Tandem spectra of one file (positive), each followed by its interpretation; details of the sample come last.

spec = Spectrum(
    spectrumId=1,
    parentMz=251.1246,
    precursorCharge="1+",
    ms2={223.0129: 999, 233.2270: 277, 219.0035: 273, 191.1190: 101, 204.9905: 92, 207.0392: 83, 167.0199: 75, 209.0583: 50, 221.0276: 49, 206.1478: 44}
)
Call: Tentative composition C12H20NaO4+. This ion alone may not settle the call. Much of the strong signal is not assigned to this ion. tR 8.6 min.

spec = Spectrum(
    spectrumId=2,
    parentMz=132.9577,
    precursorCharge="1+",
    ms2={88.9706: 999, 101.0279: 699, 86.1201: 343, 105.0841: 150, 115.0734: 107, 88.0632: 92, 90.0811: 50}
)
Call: Reads as inorganic or metal-containing ion. This scan alone may not settle the call. Estimated probability 0.71. tR 8.6 min.

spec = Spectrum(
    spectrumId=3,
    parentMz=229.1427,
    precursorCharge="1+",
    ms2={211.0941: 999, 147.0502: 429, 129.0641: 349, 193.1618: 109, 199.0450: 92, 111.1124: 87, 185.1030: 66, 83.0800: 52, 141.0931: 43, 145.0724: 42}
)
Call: Tentative composition C12H21O4+. This scan alone may not settle the call. Much of the strong signal is not assigned to this ion. tR 8.6 min.

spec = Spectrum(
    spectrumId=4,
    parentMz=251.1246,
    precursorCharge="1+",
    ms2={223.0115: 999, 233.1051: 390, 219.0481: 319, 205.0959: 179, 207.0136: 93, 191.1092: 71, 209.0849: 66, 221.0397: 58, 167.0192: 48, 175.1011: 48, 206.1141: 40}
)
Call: Tentative composition C12H20NaO4+. This ion alone may not settle the call. Much of the strong signal is not assigned to this ion. tR 8.6 min.

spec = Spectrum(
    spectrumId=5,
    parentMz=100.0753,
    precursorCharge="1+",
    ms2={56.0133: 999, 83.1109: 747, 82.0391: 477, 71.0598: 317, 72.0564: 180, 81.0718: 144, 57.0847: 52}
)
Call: Tentative composition C5H10NO+. Much of the strong signal is not assigned to this ion. tR 8.7 min.

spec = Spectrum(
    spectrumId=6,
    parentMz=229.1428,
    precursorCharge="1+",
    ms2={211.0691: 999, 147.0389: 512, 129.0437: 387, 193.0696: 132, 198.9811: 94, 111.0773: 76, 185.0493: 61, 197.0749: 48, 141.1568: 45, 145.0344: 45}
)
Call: Tentative composition C12H21O4+. This scan alone may not settle the call. Much of the strong signal is not assigned to this ion. tR 8.7 min.

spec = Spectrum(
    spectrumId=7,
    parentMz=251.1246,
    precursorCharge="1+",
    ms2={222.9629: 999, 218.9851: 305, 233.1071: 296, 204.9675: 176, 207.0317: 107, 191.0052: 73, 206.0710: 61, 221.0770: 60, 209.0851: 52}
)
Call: Tentative composition C12H20NaO4+. This ion alone may not settle the call. Much of the strong signal is not assigned to this ion. tR 8.7 min.

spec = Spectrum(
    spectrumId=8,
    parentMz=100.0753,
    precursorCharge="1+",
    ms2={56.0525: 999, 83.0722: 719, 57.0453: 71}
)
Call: Tentative composition C5H10NO+. Much of the strong signal is not assigned to this ion. tR 8.7 min.

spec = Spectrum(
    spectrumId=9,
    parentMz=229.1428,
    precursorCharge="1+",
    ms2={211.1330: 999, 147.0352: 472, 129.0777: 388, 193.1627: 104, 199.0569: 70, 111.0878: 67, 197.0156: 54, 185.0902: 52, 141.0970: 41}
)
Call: Tentative composition C12H21O4+. This scan alone may not settle the call. Estimated probability 0.84. tR 8.7 min.
Peaks: m/z 211.1330 C12H19O3+ (H2O lost)

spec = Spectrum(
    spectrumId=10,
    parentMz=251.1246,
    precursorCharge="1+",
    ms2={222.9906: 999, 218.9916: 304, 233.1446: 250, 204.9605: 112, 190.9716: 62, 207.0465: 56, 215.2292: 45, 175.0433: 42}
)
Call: Ion formula C12H20NaO4+; adduct and structure open. This ion alone may not settle the call. Much of the strong signal is not assigned to this ion. tR 8.7 min.

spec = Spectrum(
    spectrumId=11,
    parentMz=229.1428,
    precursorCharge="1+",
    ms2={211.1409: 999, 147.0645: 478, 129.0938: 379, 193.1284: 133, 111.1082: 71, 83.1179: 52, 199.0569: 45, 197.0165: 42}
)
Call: Tentative composition C12H21O4+. This scan alone may not settle the call. Much of the strong signal is not assigned to this ion. tR 8.7 min.

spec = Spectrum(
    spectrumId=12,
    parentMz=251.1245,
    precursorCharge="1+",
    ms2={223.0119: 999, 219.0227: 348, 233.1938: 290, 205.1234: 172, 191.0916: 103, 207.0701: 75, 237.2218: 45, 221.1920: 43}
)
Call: Ion formula C12H20NaO4+; adduct and structure open. This ion alone may not settle the call. Much of the strong signal is not assigned to this ion. tR 8.7 min.

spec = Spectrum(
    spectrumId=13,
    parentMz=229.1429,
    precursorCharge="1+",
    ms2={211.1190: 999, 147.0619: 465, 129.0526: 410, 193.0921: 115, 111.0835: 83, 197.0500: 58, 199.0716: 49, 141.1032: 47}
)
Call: Ion formula C12H21O4+; adduct and structure open. This scan alone may not settle the call. Much of the strong signal is not assigned to this ion. tR 8.7 min.

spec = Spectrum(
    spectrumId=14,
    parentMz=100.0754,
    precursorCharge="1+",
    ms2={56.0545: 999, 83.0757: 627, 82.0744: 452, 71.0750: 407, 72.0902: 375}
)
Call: Ion formula C5H10NO+; adduct and structure open. This scan alone may not settle the call. Much of the strong signal is not assigned to this ion. tR 8.7 min.

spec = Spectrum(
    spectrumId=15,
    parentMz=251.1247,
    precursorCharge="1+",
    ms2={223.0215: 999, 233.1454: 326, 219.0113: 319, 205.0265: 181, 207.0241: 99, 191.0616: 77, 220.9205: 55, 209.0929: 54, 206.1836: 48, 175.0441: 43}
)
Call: Tentative composition C12H20NaO4+. This ion alone may not settle the call. Much of the strong signal is not assigned to this ion. tR 8.7 min.

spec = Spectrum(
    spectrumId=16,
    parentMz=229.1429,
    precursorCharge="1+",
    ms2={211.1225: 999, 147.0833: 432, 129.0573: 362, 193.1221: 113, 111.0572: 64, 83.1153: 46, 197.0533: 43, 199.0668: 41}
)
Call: Tentative composition C12H21O4+. This scan alone may not settle the call. Much of the strong signal is not assigned to this ion. tR 8.7 min.

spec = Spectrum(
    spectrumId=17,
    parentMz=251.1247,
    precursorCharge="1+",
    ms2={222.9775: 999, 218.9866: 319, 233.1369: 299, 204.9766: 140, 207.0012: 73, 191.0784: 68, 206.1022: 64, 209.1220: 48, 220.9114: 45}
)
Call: Tentative composition C12H20NaO4+. This ion alone may not settle the call. Much of the strong signal is not assigned to this ion. tR 8.7 min.

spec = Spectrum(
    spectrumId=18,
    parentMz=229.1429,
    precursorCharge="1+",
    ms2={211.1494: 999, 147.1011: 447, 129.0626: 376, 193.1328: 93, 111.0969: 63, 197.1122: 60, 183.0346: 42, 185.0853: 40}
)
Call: Tentative composition C12H21O4+. This scan alone may not settle the call. Much of the strong signal is not assigned to this ion. tR 8.8 min.

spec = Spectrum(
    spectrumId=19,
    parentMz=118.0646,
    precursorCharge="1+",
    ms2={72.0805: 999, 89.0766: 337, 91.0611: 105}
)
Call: Tentative composition C8H8N+. This scan alone may not settle the call. Much of the strong signal is not assigned to this ion. tR 8.8 min.

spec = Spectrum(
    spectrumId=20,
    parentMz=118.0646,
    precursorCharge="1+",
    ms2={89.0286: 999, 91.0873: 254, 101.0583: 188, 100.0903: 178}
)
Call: Tentative composition C8H8N+. This scan alone may not settle the call. Much of the strong signal is not assigned to this ion. tR 8.9 min.

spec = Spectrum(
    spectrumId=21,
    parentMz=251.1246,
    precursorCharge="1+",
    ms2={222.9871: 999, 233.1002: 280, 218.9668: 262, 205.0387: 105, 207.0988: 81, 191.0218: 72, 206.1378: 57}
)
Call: Tentative composition C12H20NaO4+. This ion alone may not settle the call. Much of the strong signal is not assigned to this ion. tR 9.1 min.

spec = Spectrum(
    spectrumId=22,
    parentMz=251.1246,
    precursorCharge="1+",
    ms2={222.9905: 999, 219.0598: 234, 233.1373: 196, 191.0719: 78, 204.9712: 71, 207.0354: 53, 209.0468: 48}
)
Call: Tentative composition C12H20NaO4+. This ion alone may not settle the call. Much of the strong signal is not assigned to this ion. tR 9.1 min.

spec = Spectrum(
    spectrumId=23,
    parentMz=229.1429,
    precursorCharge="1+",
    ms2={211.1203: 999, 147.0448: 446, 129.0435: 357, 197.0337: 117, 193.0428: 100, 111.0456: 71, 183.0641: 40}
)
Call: Tentative composition C12H21O4+. This scan alone may not settle the call. Much of the strong signal is not assigned to this ion. tR 9.1 min.

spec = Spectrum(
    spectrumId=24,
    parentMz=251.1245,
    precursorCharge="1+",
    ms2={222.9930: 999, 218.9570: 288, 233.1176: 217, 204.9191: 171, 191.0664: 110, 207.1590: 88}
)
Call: Tentative composition C12H20NaO4+. This ion alone may not settle the call. Much of the strong signal is not assigned to this ion. tR 9.1 min.

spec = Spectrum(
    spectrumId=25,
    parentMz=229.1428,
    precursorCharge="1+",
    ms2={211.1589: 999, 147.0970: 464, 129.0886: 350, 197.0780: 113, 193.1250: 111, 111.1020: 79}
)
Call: Tentative composition C12H21O4+. This scan alone may not settle the call. Much of the strong signal is not assigned to this ion. tR 9.1 min.

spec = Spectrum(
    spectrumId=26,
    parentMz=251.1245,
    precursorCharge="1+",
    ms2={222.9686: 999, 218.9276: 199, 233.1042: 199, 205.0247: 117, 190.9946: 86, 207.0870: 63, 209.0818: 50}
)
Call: Tentative composition C12H20NaO4+. This ion alone may not settle the call. Much of the strong signal is not assigned to this ion. tR 9.1 min.

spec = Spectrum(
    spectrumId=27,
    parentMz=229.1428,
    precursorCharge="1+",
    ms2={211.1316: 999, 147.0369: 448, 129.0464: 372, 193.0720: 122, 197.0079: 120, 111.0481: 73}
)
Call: Ion formula C12H21O4+; adduct and structure open. This scan alone may not settle the call. Much of the strong signal is not assigned to this ion. tR 9.1 min.

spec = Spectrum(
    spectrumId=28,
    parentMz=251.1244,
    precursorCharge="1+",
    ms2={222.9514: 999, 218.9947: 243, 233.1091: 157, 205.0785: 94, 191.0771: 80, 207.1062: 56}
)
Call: Ion formula C12H20NaO4+; adduct and structure open. This ion alone may not settle the call. Much of the strong signal is not assigned to this ion. tR 9.1 min.

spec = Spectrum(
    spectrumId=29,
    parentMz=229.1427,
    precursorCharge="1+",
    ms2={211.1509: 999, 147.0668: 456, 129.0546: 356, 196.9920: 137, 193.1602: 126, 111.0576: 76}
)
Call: Ion formula C12H21O4+; adduct and structure open. This scan alone may not settle the call. Much of the strong signal is not assigned to this ion. tR 9.1 min.

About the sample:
Organism: Homo sapiens
Mass spectrometer: LTQ Orbitrap Velos (Thermo Scientific)
Material: maternal plasma
Study: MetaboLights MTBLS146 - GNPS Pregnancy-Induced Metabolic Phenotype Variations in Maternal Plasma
